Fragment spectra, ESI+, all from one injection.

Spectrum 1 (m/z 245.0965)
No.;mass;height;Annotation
1;84.0445;40;C4H6NO+
2;88.1122;43;C5H14N+
3;96.0683;203;
4;118.0862;87;C5H12NO2+
5;124.0886;40;
6;125.0712;67;C6H9N2O+
7;151.0392;42;C8H7O3+
8;181.0972;999;C9H13N2O2+
9;182.0451;50;
10;182.1008;110;
11;184.0972;37;
12;194.0448;86;
13;195.0314;44;
14;200.0556;85;
15;200.0818;57;
16;218.0930;68;
17;227.0591;41;
18;245.0957;52;C10H17N2O3S+ (precursor)
Annotation: Likely formula C10H16N2O3S ([M+H]+, ion C10H17N2O3S+). A better scan would help confirm this. Observed at 0.5 min.
Candidates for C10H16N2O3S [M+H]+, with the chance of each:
  Cyclo(L-Pro-OMet), C[S+]([O-])CCC1NC(=O)C2CCCN2C1=O: 0.44
  something else: 0.56

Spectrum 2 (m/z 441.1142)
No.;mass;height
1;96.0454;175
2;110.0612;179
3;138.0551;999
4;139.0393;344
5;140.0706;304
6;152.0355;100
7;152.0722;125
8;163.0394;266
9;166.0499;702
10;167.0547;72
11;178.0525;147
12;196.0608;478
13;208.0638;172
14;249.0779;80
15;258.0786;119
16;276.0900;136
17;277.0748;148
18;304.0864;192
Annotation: Small ions: 139.0393 C7H7O3+, 96.0454 C5H6NO+. Observed at 0.6 min.

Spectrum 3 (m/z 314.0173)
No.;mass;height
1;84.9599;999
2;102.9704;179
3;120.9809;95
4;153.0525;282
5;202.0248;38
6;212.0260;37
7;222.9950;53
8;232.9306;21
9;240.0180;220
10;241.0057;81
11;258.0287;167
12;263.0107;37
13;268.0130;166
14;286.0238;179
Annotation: Losses from the precursor: CO to 286.0238, CH2O2 to 268.0130, C2H2O3 to 240.0180. Observed at 0.7 min.

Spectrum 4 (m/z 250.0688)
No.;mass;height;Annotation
1;84.9598;81;
2;89.1083;40;
3;104.1082;51;
4;163.0392;181;C9H7O3+
5;176.0321;999;C7H7NNaO3+
6;177.0355;66;
7;178.0891;60;
8;200.9217;47;
9;210.9535;34;
10;218.0426;161;C9H9NNaO4+
11;218.9327;39;
12;228.9143;66;
13;232.9322;86;
14;233.1689;42;
15;250.0685;912;C10H13NNaO5+ (precursor)
Annotation: Likely formula C10H13NO5 ([M+Na]+, ion C10H13NNaO5+). Observed at 0.7 min.

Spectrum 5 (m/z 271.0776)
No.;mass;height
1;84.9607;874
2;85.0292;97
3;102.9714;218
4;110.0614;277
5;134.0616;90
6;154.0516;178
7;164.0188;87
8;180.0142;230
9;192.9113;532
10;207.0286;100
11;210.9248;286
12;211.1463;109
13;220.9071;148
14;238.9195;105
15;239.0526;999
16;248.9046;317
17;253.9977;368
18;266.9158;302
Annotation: Losses from the precursor: CH4O to 239.0526, C3H9NO2 to 180.0142. Observed at 0.7 min.

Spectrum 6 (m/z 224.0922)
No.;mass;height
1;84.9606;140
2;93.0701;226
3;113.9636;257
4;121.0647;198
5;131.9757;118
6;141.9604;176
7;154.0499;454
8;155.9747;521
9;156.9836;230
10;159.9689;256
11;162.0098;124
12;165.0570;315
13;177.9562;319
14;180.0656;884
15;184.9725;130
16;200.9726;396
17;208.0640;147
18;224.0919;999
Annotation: Tentative composition C11H14NO4+. The call may need more than this one scan. Observed at 1.0 min.

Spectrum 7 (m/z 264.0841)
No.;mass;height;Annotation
1;84.9604;53;
2;95.0862;28;
3;100.0400;30;
4;127.0402;45;
5;135.0042;25;
6;138.0564;28;
7;147.0440;416;C9H7O2+
8;166.0499;598;C8H8NO3+
9;176.0320;584;C7H7NNaO3+
10;179.0333;30;
11;204.1020;999;
12;221.0952;40;
13;233.1683;27;
14;237.9112;84;
15;240.9122;45;
16;246.0733;214;C11H13NNaO4+
17;247.0803;39;
18;264.0845;557;C11H15NNaO5+ (precursor)
Annotation: Likely formula C11H15NO5 ([M+Na]+, ion C11H15NNaO5+). Another ion of the same compound would help confirm this. Observed at 1.3 min.

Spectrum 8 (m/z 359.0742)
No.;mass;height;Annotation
1;102.0914;308;
2;123.1170;69;
3;191.0069;34;
4;191.0315;999;C8H8NaO4+
5;192.0351;95;
Annotation: Tentative composition C16H16NaO8+. Observed at 1.4 min.

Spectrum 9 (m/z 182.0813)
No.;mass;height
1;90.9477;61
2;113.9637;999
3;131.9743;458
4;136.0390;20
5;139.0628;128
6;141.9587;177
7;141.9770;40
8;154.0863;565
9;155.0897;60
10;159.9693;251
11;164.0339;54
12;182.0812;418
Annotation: Tentative composition C9H12NO3+. Some main peaks are unassigned, so the spectrum may be mixed. Observed at 1.4 min.

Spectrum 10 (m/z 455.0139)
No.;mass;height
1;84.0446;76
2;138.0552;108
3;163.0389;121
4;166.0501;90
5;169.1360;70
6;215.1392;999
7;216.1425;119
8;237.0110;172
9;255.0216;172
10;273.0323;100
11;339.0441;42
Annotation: Small ions: 138.0552 C7H8NO2+, 84.0446 C4H6NO+. Observed at 1.6 min.

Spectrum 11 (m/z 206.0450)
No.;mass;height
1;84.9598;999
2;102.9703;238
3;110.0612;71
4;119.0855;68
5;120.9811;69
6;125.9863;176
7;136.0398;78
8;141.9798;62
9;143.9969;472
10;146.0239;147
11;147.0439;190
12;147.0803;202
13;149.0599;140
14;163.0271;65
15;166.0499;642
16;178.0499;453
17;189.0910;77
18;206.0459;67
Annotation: Tentative composition C10H8NO4+. Some main peaks are unassigned, so the spectrum may be mixed. Observed at 1.8 min.

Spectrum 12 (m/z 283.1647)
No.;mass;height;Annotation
1;84.9598;218;
2;88.1121;514;C5H14N+
3;89.0603;45;
4;133.0876;42;
5;152.0567;529;
6;153.0611;76;
7;164.0343;347;
8;168.0655;504;C8H10NO3+
9;169.0698;58;
10;196.0604;999;C9H10NO4+
11;197.0667;130;
12;210.0100;47;
13;226.0127;358;
14;238.0046;82;
15;243.9608;80;
16;265.9998;49;
17;267.0350;274;
18;283.1633;112;C14H23N2O4+ (precursor)
Annotation: Tentative composition C14H23N2O4+. Observed at 1.8 min.

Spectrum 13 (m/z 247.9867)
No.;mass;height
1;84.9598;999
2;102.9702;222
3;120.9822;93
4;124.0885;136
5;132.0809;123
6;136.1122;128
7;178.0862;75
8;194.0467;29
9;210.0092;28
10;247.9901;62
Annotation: Unknown. Observed at 1.8 min.

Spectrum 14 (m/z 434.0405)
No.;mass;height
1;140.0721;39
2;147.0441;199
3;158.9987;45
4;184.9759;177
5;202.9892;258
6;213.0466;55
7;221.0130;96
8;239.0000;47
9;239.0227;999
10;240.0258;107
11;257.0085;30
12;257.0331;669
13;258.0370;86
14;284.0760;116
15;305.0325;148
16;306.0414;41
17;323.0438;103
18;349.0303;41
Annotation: Formula candidates: C19H11F3N3O4S+, score 0.37. Observed at 1.9 min.

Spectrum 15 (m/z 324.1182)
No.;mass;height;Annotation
1;75.0443;174;C3H7O2+
2;85.0285;50;C4H5O2+
3;96.0444;57;C5H6NO+
4;100.1120;79;C6H14N+
5;112.0403;43;C5H6NO2+
6;126.0554;81;C6H8NO2+
7;139.0500;201;C6H7N2O2+
8;148.0395;95;C8H6NO2+
9;154.0499;613;C7H8NO3+
10;155.0539;62;
11;168.0657;125;C8H10NO3+
12;171.0789;60;
13;180.0655;226;C9H10NO3+
14;196.0605;999;C9H10NO4+
15;197.0635;150;
16;260.0679;58;
17;292.0953;46;
18;292.1190;60;
Annotation: Tentative composition C14H18N3O6+. Observed at 1.9 min.

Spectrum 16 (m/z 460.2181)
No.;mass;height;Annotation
1;81.0708;122;C6H9+
2;84.0816;102;C5H10N+
3;99.0450;109;C5H7O2+
4;102.0924;103;
5;123.1167;356;C9H15+
6;145.0515;160;C9H7NO+•
7;147.0453;54;
8;165.0907;164;C10H13O2+
9;177.0563;52;
10;190.0525;108;
11;202.1075;768;C9H16NO4+
12;203.0551;225;C8H11O6+
13;250.0709;181;C12H12NO5+
14;260.1126;999;C11H18NO6+
15;261.0077;43;
16;261.1205;122;
17;299.0237;49;
18;460.2178;702;C21H34NO10+ (precursor)
Annotation: Tentative composition C21H34NO10+. Observed at 2.0 min.
Candidates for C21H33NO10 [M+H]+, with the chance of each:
  CC1(C)CC(OC(=O)CCC(=O)O)CC(C)(C)N1CCOC(=O)CCC(=O)OCC(=O)O (in silico): 0.11
  something else: 0.89

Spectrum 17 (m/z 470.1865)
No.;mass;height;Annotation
1;83.0494;63;C5H7O+
2;111.0441;135;C6H7O2+
3;153.0546;123;C8H9O3+
4;157.0497;251;C7H9O4+
5;157.0881;34;
6;166.0522;41;
7;171.0446;35;
8;171.0652;999;C8H11O4+
9;172.0687;102;
10;177.0543;46;C10H9O3+
11;234.9930;31;
12;240.0173;61;
13;251.9834;29;
14;258.0280;54;
15;270.0338;29;
16;272.0484;33;
17;312.0439;29;
18;447.3540;31;
Annotation: Likely formula C18H28O13 ([M+NH4]+, ion C18H32NO13+). Observed at 2.1 min.

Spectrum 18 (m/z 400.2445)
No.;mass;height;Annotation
1;85.0291;42;C4H5O2+
2;86.0973;41;C5H12N+
3;110.0713;346;C5H8N3+
4;111.0447;39;
5;127.0402;33;
6;145.0284;314;C9H5O2+
7;156.0790;126;
8;166.0639;34;
9;177.0546;999;C10H9O3+
10;181.0515;32;
11;196.0624;32;
12;277.1903;360;C16H25N2O2+
13;278.1965;48;
14;322.2137;153;C17H28N3O3+
15;350.2114;51;
16;368.2177;499;C18H30N3O5+
17;369.2274;134;C18H31N3O5+•
18;400.2440;583;C19H34N3O6+ (precursor)
Annotation: Tentative composition C19H34N3O6+. Observed at 2.2 min.

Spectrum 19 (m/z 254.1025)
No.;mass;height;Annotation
1;84.9598;92;
2;148.0761;58;C9H10NO+
3;154.0520;41;
4;158.9279;61;
5;166.0501;72;C8H8NO3+
6;168.0680;91;
7;176.0727;35;
8;176.9386;78;
9;180.1047;90;
10;194.0481;31;
11;204.9332;64;
12;208.0697;36;
13;208.0968;999;C11H14NO3+
14;209.1003;150;
15;222.9473;28;
16;232.9282;171;
17;250.9427;96;
18;254.1020;961;C12H16NO5+ (precursor)
Annotation: Tentative composition C12H16NO5+. Observed at 2.2 min.

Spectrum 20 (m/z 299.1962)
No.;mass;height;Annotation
1;75.0919;176;C3H11N2+
2;88.1121;95;C5H14N+
3;102.0914;108;C5H12NO+
4;123.1185;71;
5;156.0770;88;
6;193.1385;149;
7;211.0634;136;
8;212.0667;54;
9;227.1314;46;
10;236.1319;60;
11;264.1335;48;
12;264.1591;999;C15H22NO3+
13;265.1629;154;
14;267.1176;57;
15;281.1849;269;C15H25N2O3+
16;282.1922;45;
17;283.2047;52;
18;299.1979;38;C15H27N2O4+ (precursor)
Annotation: Tentative composition C15H27N2O4+. Observed at 2.2 min.

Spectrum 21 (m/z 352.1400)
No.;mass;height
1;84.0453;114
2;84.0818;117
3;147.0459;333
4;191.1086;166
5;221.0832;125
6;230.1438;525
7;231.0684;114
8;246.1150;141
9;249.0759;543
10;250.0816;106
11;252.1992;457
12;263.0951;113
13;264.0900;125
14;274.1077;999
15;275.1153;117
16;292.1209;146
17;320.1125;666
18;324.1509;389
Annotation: Losses from the precursor: CH4O to 320.1125. Small ions: 84.0453 C4H6NO+. Observed at 2.3 min.

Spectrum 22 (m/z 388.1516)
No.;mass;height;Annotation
1;163.0388;89;C9H7O3+
2;166.0498;114;C8H8NO3+
3;222.0766;67;C11H12NO4+
4;235.0714;191;C11H11N2O4+
5;249.0870;189;C12H13N2O4+
6;250.0945;311;C12H14N2O4+•
7;311.1027;146;C17H15N2O4+
8;324.1018;197;
9;325.1063;709;
10;326.1094;163;
11;338.1138;110;C18H16N3O4+
12;339.0974;217;C18H15N2O5+
13;340.1084;58;
14;342.1145;51;
15;356.1243;277;C18H18N3O5+
16;357.1303;172;C18H19N3O5+•
17;371.1226;80;C19H19N2O6+
18;388.1505;999;C19H22N3O6+ (precursor)
Annotation: Tentative composition C19H22N3O6+. Observed at 2.3 min.

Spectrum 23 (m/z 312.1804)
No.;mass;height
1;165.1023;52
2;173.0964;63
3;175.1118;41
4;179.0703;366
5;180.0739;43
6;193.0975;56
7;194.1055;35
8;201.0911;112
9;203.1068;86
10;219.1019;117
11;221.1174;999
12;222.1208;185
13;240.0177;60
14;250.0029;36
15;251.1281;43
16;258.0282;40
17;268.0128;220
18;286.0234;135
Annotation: Losses from the precursor: C3H9NO2 to 221.1174. Formula candidates: C16H26NO5+, score 0.24. Observed at 2.3 min.

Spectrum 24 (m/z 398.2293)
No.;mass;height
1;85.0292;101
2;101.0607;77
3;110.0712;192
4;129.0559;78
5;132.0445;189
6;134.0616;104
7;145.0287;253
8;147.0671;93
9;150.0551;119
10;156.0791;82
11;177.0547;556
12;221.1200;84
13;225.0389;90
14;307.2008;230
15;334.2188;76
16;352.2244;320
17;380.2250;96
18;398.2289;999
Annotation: Losses from the precursor: CH2O2 to 352.2244. Formula candidates: C19H32N3O6+, score 0.64. The first would be C19H31N3O6 as [M+H]+. Assuming C19H32N3O6+: peaks explained: 352.2244 C18H30N3O4+, 307.2008 C17H27N2O3+, 225.0389 C10H9O6+, 177.0547 C10H9O3+, 150.0551 C8H8NO2+, 145.0287 C9H5O2+, 132.0445 C8H6NO+, 110.0712 C5H8N3+, 101.0607 C5H9O2+, 85.0292 C4H5O2+. Observed at 2.4 min.

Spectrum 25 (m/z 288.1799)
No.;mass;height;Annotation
1;84.9605;84;
2;90.9766;430;
3;98.0609;72;C5H8NO+
4;100.0757;323;C5H10NO+
5;116.0707;376;C5H10NO2+
6;123.1181;219;
7;145.0509;66;
8;156.1407;241;
9;186.1125;967;C9H16NO3+
10;187.1179;71;
11;220.9373;85;
12;224.1185;165;
13;224.1660;109;
14;237.9110;71;
15;251.0299;79;
16;266.0550;225;
17;270.1716;64;C14H24NO4+
18;288.1800;999;C14H26NO5+ (precursor)
Annotation: Likely formula C14H25NO5 ([M+H]+, ion C14H26NO5+). Observed at 2.4 min.
Candidates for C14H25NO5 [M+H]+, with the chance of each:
  dipropyl 2-morpholin-4-ylbutanedioate, CCCOC(=O)CC(C(=O)OCCC)N1CCOCC1: 0.31
  something else: 0.69

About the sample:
Organism or sample type: Zea mays with Bacillus subtilis
MS platform: Q-Exactive
Preparation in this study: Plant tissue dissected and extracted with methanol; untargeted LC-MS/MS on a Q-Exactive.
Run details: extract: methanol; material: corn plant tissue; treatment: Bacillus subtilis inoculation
Project: Corn-Bacillus Interaction V
